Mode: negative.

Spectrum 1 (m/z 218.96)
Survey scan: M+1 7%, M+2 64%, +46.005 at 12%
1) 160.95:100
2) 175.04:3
Tentatively 2,4-Dichlorophenoxyacetic acid, O=C(O)COc1ccc(Cl)cc1Cl (C8H6Cl2O3, [M-H]-). It comes off at 3.6 min. Energy setting: 35.

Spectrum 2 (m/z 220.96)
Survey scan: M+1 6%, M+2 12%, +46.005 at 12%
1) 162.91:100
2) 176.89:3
Tentative composition C8H5Cl2O3-. What was isolated is the M+2 isotope of that ion. It comes off at 3.6 min. Energy setting: 35.

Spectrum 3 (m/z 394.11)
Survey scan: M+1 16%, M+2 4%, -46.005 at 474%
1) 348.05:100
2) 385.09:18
Tentative composition C17H20N3O6S-. This ion alone may not settle the call. It comes off at 3.6 min. Energy setting: 35.

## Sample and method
Listed for the study as a whole: Jatropha curcas, blank sample
Instrument: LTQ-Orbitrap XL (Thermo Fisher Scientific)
This injection: organism: Jatropha curcas; isolate: KDRI2022_SE15_JC0001; tissue: fruit; dev stage: stage 1 (female flower-buds)
Study: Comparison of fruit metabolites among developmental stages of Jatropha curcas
